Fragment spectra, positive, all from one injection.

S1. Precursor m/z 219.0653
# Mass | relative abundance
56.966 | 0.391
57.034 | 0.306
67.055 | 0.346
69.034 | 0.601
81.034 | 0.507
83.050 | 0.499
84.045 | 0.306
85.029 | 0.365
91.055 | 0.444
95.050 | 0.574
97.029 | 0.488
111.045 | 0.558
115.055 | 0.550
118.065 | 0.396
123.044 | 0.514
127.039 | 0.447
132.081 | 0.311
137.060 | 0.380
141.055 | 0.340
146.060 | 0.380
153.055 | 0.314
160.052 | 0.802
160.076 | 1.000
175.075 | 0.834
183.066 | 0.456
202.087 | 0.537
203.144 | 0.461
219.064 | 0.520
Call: Losses from the precursor: CO2 to 175.075. Low-mass fragments fit 153.055 C8H9O3+, 146.060 C9H8NO+, 141.055 C7H9O3+, 137.060 C8H9O2+, 127.039 C6H7O3+, 123.044 C7H7O2+, 115.055 C9H7+, 111.045 C6H7O2+, 97.029 C5H5O2+, 95.050 C6H7O+, 91.055 C7H7+, 85.029 C4H5O2+, 84.045 C4H6NO+, 83.050 C5H7O+, 81.034 C5H5O+, 69.034 C4H5O+. Often a marker: 91.055 (benzyl or tropylium), 84.045 (glutamate or glutamine fragment); isomers are possible. No formula scored well. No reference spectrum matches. Collision energy 27.5.

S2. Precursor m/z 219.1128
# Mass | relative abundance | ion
55.019 | 0.023 | 
55.055 | 0.035 | 
60.045 | 0.081 | C2H6NO+
70.066 | 0.141 | C4H8N+
71.013 | 0.062 | C3H3O2+
71.069 | 0.019 | 
72.081 | 0.172 | C4H10N+
75.045 | 0.020 | 
80.050 | 0.047 | C5H6N+
82.066 | 0.019 | 
86.097 | 0.066 | 
99.045 | 0.020 | 
103.039 | 0.034 | 
120.066 | 0.025 | 
131.034 | 0.038 | 
132.102 | 0.030 | 
134.097 | 0.038 | 
136.076 | 0.014 | 
138.055 | 0.023 | 
145.013 | 0.015 | 
152.070 | 0.030 | 
159.029 | 0.036 | 
160.041 | 0.015 | 
162.091 | 0.461 | C10H12NO+ (C2H3NO lost)
164.070 | 0.045 | C9H10NO2+ (C3H5N lost)
173.129 | 0.020 | 
190.086 | 1.000 | C11H12NO2+ (CH3N lost)
219.113 | 0.411 | C12H15N2O2+ (precursor)
Call: Ion C12H15N2O2+, likely [M+H]+ of C12H14N2O2; structure open. Collision energy 27.5.

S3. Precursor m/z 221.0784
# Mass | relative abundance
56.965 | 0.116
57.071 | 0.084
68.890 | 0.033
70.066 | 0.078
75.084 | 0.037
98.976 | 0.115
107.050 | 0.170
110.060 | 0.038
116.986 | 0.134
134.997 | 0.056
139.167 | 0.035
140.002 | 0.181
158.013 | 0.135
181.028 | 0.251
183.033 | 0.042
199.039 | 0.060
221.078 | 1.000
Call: Low-mass fragments fit 110.060 C6H8NO+, 107.050 C7H7O+. No formula scored well. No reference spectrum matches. Collision energy 27.5.

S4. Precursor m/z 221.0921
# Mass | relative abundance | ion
56.966 | 0.074 | 
57.034 | 0.067 | C3H5O+
61.029 | 0.046 | C2H5O2+
69.034 | 0.077 | C4H5O+
73.029 | 0.115 | C3H5O2+
81.034 | 0.054 | C5H5O+
85.029 | 0.156 | C4H5O2+
91.055 | 0.043 | C7H7+
94.066 | 0.041 | C6H8N+
97.029 | 0.150 | C5H5O2+
98.976 | 0.154 | 
99.045 | 0.050 | C5H7O2+
109.029 | 0.040 | C6H5O2+
110.976 | 0.035 | 
116.987 | 0.062 | 
127.040 | 0.033 | 
130.065 | 0.558 | C9H8N+ (C2H5NO3 lost)
132.045 | 0.395 | C8H6NO+ (C3H7NO2 lost)
140.003 | 0.071 | 
152.003 | 0.036 | 
157.076 | 0.257 | C10H9N2+ (CH2O2 + H2O lost)
158.060 | 0.759 | C10H8NO+ (CH5NO2 lost)
158.997 | 0.048 | 
175.087 | 1.000 | C10H11N2O+ (CH2O2 lost)
178.083 | 0.035 | 
204.066 | 0.044 | C11H10NO3+ (NH3 lost)
212.024 | 0.041 | 
221.093 | 0.238 | C11H13N2O3+ (precursor)
Call: Tentatively Oxindolylalanine, NC(CC1C(=O)Nc2ccccc21)C(=O)O (C11H12N2O3, [M+H]+). Collision energy 27.5.
Candidates for C11H12N2O3 [M+H]+, with the chance of each: 0.60 Oxindolylalanine, NC(CC1C(=O)Nc2ccccc21)C(=O)O | 0.04 O=C(O)C1CC2c3ccccc3NOC2N1 | 0.04 2-(3-amino-2-oxo-3,4-dihydro-1H-quinolin-4-yl)acetic acid, NC1C(=O)Nc2ccccc2C1CC(=O)O | 0.03 O=C(O)C1CC2(O)c3ccccc3NC2N1 | 0.29 something else

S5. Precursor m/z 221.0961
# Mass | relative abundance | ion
55.055 | 0.014 | 
56.966 | 0.083 | 
56.968 | 0.012 | 
57.071 | 0.028 | 
65.895 | 0.014 | 
91.055 | 0.095 | C7H7+
98.976 | 0.181 | 
105.034 | 0.109 | C7H5O+
105.070 | 0.036 | C8H9+
115.054 | 0.441 | C9H7+
116.986 | 0.137 | 
134.996 | 0.091 | 
140.002 | 0.168 | 
143.049 | 0.239 | C10H7O+ (C6H6 lost)
147.117 | 0.019 | 
158.012 | 0.117 | 
176.023 | 0.016 | 
178.078 | 0.072 | C14H10+•
181.013 | 0.021 | 
181.028 | 0.156 | 
184.076 | 0.046 | 
193.101 | 0.098 | C15H13+ (CO lost)
202.077 | 0.334 | C16H10+•
203.085 | 0.525 | C16H11+ (H2O lost)
221.096 | 1.000 | C16H13O+ (precursor)
Call: Ion C16H13O+, likely [M+H]+ of C16H12O; structure open. Collision energy 27.5.
Candidates for C16H12O [M+H]+, with the chance of each: 0.28 2,5-diphenylfuran, c1ccc(-c2ccc(-c3ccccc3)o2)cc1 | 0.03 4-naphthalen-2-ylphenol, Oc1ccc(-c2ccc3ccccc3c2)cc1 | 0.69 something else

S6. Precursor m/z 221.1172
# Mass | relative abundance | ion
55.019 | 0.099 | C3H3O+
56.966 | 0.103 | 
57.071 | 0.179 | C4H9+
71.050 | 0.064 | C4H7O+
91.055 | 0.046 | C7H7+
95.086 | 0.028 | 
98.976 | 0.222 | 
105.070 | 0.148 | C8H9+
108.045 | 0.032 | 
116.986 | 0.166 | 
119.086 | 0.030 | 
121.065 | 0.048 | C8H9O+
133.065 | 0.033 | 
133.102 | 0.122 | C10H13+ (C3H4O3 lost)
134.997 | 0.082 | 
137.060 | 0.196 | C8H9O2+ (C5H8O lost)
140.002 | 0.211 | 
146.072 | 0.040 | 
147.080 | 0.043 | 
158.012 | 0.173 | 
161.096 | 1.000 | C11H13O+ (C2H4O2 lost)
165.055 | 0.394 | C9H9O3+ (C4H8 lost)
175.112 | 0.205 | C12H15O+ (CH2O2 lost)
179.107 | 0.408 | C11H15O2+ (C2H2O lost)
180.066 | 0.028 | 
181.029 | 0.176 | 
203.106 | 0.186 | C13H15O2+ (H2O lost)
221.117 | 0.319 | C13H17O3+ (precursor)
Call: Ion C13H17O3+, likely [M+H]+ of C13H16O3; structure open. Collision energy 27.5.
Candidates for C13H16O3 [M+H]+, with the chance of each: 0.29 CC(=O)C=CC12OC1(C)C=CC(=O)C2(C)C | 0.05 7-tert-butyl-1-oxaspiro[4.5]deca-6,9-diene-2,8-dione, CC(C)(C)C1=CC2(C=CC1=O)CCC(=O)O2 | 0.66 something else

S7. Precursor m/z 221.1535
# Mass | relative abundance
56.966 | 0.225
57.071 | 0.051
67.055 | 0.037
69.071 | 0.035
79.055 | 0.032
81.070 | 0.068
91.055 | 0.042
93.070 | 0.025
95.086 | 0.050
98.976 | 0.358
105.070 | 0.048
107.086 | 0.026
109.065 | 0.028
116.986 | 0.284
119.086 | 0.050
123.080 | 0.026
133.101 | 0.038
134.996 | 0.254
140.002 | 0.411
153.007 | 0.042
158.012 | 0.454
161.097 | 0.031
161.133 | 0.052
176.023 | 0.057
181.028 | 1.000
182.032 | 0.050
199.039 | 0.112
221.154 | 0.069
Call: Ion formula probably C14H21O2+. Some main peaks are unassigned, so the spectrum may be mixed. Collision energy 27.5.

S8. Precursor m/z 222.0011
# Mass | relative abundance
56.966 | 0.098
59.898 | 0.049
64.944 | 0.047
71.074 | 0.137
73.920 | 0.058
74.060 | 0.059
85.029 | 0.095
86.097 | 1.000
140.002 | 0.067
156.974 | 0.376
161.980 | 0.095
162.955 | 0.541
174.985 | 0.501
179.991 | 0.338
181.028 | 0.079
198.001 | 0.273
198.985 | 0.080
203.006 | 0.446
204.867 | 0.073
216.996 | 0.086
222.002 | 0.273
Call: Losses from the precursor: C2H2O to 179.991. No formula scored well. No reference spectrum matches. Collision energy 27.5.

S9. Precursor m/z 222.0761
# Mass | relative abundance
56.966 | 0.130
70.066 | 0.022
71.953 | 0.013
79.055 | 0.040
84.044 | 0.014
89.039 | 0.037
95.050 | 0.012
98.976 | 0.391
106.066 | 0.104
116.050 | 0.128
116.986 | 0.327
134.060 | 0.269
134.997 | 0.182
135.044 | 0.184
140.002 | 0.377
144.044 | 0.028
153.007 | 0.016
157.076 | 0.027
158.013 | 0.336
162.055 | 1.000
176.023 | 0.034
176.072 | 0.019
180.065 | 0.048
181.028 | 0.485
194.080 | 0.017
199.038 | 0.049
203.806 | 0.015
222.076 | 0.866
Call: Ion C11H12NO4+, likely [M+H]+ of C11H11NO4; structure open. Collision energy 27.5.

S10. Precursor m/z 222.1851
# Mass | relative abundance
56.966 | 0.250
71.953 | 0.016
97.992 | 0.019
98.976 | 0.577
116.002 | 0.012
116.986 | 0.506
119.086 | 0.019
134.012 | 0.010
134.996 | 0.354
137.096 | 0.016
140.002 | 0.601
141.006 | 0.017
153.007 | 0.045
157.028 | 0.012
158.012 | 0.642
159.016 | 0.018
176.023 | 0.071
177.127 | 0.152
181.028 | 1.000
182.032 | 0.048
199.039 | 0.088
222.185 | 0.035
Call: Ion formula probably C14H24NO+. Some main peaks are unassigned, so the spectrum may be mixed. Collision energy 27.5.

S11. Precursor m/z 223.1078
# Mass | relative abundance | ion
55.055 | 0.033 | 
56.050 | 0.045 | C3H6N+
56.966 | 0.147 | 
57.034 | 0.040 | C3H5O+
69.034 | 0.070 | C4H5O+
71.050 | 0.059 | C4H7O+
81.034 | 0.139 | C5H5O+
84.045 | 1.000 | C4H6NO+
84.960 | 0.080 | 
85.029 | 0.073 | C4H5O2+
91.055 | 0.037 | 
94.066 | 0.872 | C6H8N+ from *Nc1ccccc1
95.050 | 0.057 | C6H7O+
98.976 | 0.073 | 
108.045 | 0.051 | C6H6NO+
109.029 | 0.070 | C6H5O2+
116.986 | 0.054 | 
130.050 | 0.272 | C5H8NO3+ from *C(=O)CCC(N)C(=O)O
134.997 | 0.040 | 
140.002 | 0.073 | 
149.024 | 0.057 | C8H5O3+ (C3H10N2 lost)
158.012 | 0.055 | 
177.007 | 0.060 | 
181.028 | 0.115 | 
182.012 | 0.069 | 
200.024 | 0.074 | 
206.081 | 0.111 | C11H12NO3+ (NH3 lost)
223.112 | 0.082 | 
Call: Likely H-glu(anilide)-oh, NC(CCC(=O)Nc1ccccc1)C(=O)O (C11H14N2O3, [M+H]+). Likely class: Carboxylic acids and derivatives. Collision energy 27.5.
Candidates for C11H14N2O3 [M+H]+, with the chance of each: 0.71 H-glu(anilide)-oh, NC(CCC(=O)Nc1ccccc1)C(=O)O | 0.29 something else

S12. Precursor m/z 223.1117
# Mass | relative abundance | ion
56.966 | 0.091 | 
84.960 | 0.035 | 
91.055 | 0.070 | C7H7+
95.050 | 0.040 | C6H7O+
98.976 | 0.221 | 
99.979 | 0.043 | 
103.054 | 0.025 | 
105.034 | 0.258 | C7H5O+
115.055 | 0.052 | C9H7+
116.986 | 0.160 | 
117.070 | 0.360 | C9H9+
117.990 | 0.042 | 
134.997 | 0.075 | 
140.002 | 0.164 | 
141.005 | 0.040 | 
145.065 | 1.000 | C10H9O+ (C6H6 lost)
155.060 | 0.081 | 
158.012 | 0.111 | 
158.996 | 0.025 | 
159.016 | 0.042 | 
177.006 | 0.032 | 
181.029 | 0.170 | 
182.013 | 0.040 | 
182.032 | 0.054 | 
190.077 | 0.032 | 
200.023 | 0.040 | 
205.101 | 0.134 | C16H13+ (H2O lost)
223.112 | 0.273 | C16H15O+ (precursor)
Call: Ion C16H15O+, likely [M+H]+ of C16H14O; structure open. Collision energy 27.5.
Candidates for C16H14O [M+H]+, with the chance of each: 0.08 4-phenyl-3,4-dihydro-2H-naphthalen-1-one, O=C1CCC(c2ccccc2)c2ccccc21 | 0.07 Dypnone, CC(=CC(=O)c1ccccc1)c1ccccc1 | 0.85 something else

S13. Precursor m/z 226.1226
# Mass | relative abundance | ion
56.966 | 0.147 | 
60.958 | 0.152 | 
81.070 | 0.074 | C6H9+
91.055 | 0.168 | C7H7+
93.070 | 0.158 | C7H9+
95.050 | 0.071 | C6H7O+
101.950 | 0.080 | 
102.969 | 0.370 | 
104.050 | 0.157 | C7H6N+
105.070 | 0.126 | C8H9+
106.066 | 0.080 | C7H8N+
107.050 | 0.301 | C7H7O+
115.054 | 0.075 | C9H7+
117.058 | 0.282 | C8H7N+•
118.066 | 0.074 | C8H8N+
119.073 | 0.556 | C8H9N+•
120.081 | 0.134 | C8H10N+
120.979 | 0.300 | 
121.065 | 0.663 | C8H9O+
132.081 | 0.861 | C9H10N+ (C6H6O lost)
138.990 | 0.252 | 
143.995 | 0.532 | 
162.006 | 0.525 | 
184.003 | 0.088 | 
185.021 | 0.782 | 
203.032 | 0.075 | 
211.100 | 0.074 | 
226.123 | 1.000 | C15H16NO+ (precursor)
Call: Ion C15H16NO+, likely [M+H]+ of C15H15NO; structure open. Collision energy 27.5.

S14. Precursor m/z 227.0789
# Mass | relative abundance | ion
95.049 | 0.094 | C6H7O+
96.006 | 0.282 | C2H3NNaO2+
105.070 | 0.199 | C8H9+
107.086 | 0.165 | C8H11+
110.060 | 0.134 | C6H8NO+
143.938 | 0.103 | 
182.058 | 0.161 | C10H9NNaO+ (CH3NO lost)
186.035 | 0.162 | 
202.856 | 0.102 | 
209.836 | 0.118 | 
210.053 | 0.267 | C11H9NNaO2+ (NH3 lost)
227.079 | 1.000 | C11H12N2NaO2+ (precursor)
Call: Tentatively Tryptophan, NC(Cc1c[nH]c2ccccc12)C(=O)O (C11H12N2O2, [M+Na]+). Collision energy 27.5.
Candidates for C11H12N2O2 [M+Na]+, with the chance of each: 0.55 Tryptophan, NC(Cc1c[nH]c2ccccc12)C(=O)O | 0.45 something else

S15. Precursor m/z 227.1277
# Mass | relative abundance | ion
53.040 | 0.069 | C4H5+
84.045 | 0.062 | 
89.061 | 0.199 | C4H9O2+
91.055 | 0.196 | C7H7+
93.070 | 0.415 | C7H9+
95.050 | 0.316 | C6H7O+
100.113 | 0.156 | 
103.055 | 0.124 | C8H7+
107.050 | 0.106 | C7H7O+
120.056 | 0.156 | 
121.065 | 1.000 | C8H9O+
125.953 | 0.072 | 
130.087 | 0.098 | 
153.958 | 0.070 | 
165.091 | 0.163 | C10H13O2+ (C2H6O2 lost)
180.052 | 0.071 | 
186.077 | 0.075 | 
Call: Tentatively 2-[2-(2-phenoxyethoxy)ethoxy]ethanol, OCCOCCOCCOc1ccccc1 (C12H18O4, [M+H]+). Collision energy 27.5.
Candidates for C12H18O4 [M+H]+, with the chance of each: 0.60 2-[2-(2-phenoxyethoxy)ethoxy]ethanol, OCCOCCOCCOc1ccccc1 | 0.40 something else

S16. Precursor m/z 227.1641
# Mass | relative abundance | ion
55.055 | 0.617 | C4H7+
56.966 | 0.286 | 
57.071 | 0.302 | C4H9+
60.958 | 0.160 | 
67.055 | 0.732 | C5H7+
69.071 | 0.400 | C5H9+
71.050 | 0.244 | C4H7O+
79.055 | 0.194 | C6H7+
81.070 | 0.973 | C6H9+
83.050 | 0.133 | C5H7O+
83.086 | 0.185 | C6H11+
85.065 | 0.394 | C5H9O+
85.102 | 0.486 | C6H13+
91.055 | 0.226 | C7H7+
93.070 | 0.527 | C7H9+
95.086 | 1.000 | C7H11+
99.081 | 0.153 | C6H11O+
100.113 | 0.306 | 
107.086 | 0.356 | C8H11+
109.101 | 0.562 | C8H13+
113.096 | 0.409 | C7H13O+
121.101 | 0.255 | C9H13+
123.117 | 0.206 | C9H15+
126.055 | 0.203 | 
135.117 | 0.355 | C10H15+ (C3H8O3 lost)
149.133 | 0.197 | C11H17+ (C2H6O3 lost)
192.850 | 0.138 | 
203.036 | 0.130 | 
Call: Ion C13H23O3+, likely [M+H]+ of C13H22O3; structure open. Collision energy 27.5.

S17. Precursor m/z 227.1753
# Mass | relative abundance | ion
55.055 | 0.140 | C4H7+
83.086 | 0.083 | C6H11+
100.112 | 1.000 | C6H14N+
209.165 | 0.147 | C12H21N2O+ (H2O lost)
227.175 | 0.284 | C12H23N2O2+ (precursor)
Call: Tentatively 1,8-diazacyclotetradecane-2,7-dione, O=C1CCCCC(=O)NCCCCCCN1 (C12H22N2O2, [M+H]+). Collision energy 27.5.
Candidates for C12H22N2O2 [M+H]+, with the chance of each: 0.63 1,8-diazacyclotetradecane-2,7-dione, O=C1CCCCC(=O)NCCCCCCN1 | 0.37 something else

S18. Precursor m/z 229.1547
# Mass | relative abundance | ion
54.015 | 0.006 | 
58.066 | 0.084 | C3H8N+
59.074 | 0.020 | 
60.082 | 0.105 | C3H10N+
68.050 | 0.017 | 
70.066 | 0.490 | C4H8N+
72.082 | 0.018 | 
84.045 | 0.014 | 
84.081 | 0.019 | 
85.898 | 0.007 | 
96.081 | 0.019 | 
114.055 | 0.044 | C5H8NO2+
114.092 | 0.023 | C6H12NO+
116.071 | 0.013 | 
124.076 | 0.038 | C7H10NO+
126.092 | 0.008 | 
142.086 | 0.367 | C7H12NO2+ (C4H9NO lost)
170.082 | 0.013 | 
229.155 | 1.000 | C11H21N2O3+ (precursor)
Call: Tentatively Tmap, CC(C(=O)N1CCCC1C(=O)[O-])[N+](C)(C)C (C11H21N2O3, [M]+). Likely class: Carboxylic acids and derivatives. Collision energy 27.5.
Candidates for C11H20N2O3 [M]+, with the chance of each: 0.70 Tmap, CC(C(=O)N1CCCC1C(=O)[O-])[N+](C)(C)C | 0.30 something else

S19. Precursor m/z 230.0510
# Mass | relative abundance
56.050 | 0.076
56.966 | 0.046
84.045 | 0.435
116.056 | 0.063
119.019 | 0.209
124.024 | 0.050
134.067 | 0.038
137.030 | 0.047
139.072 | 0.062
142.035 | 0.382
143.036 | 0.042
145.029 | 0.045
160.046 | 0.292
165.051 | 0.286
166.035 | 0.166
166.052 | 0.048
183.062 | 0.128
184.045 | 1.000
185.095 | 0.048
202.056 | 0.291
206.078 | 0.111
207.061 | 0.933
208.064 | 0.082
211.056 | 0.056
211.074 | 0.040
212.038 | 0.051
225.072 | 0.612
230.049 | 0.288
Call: Losses from the precursor: CO to 202.056, CH2O2 to 184.045, CH2O2 + H2O to 166.035. No formula scored well. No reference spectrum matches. Collision energy 27.5.

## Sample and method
Study organism: Marchantia polymorpha
Acquired on: Q Exactive
Title: Reference metabolome of Marchantia polymorpha, several tissues, redundant spectra removed
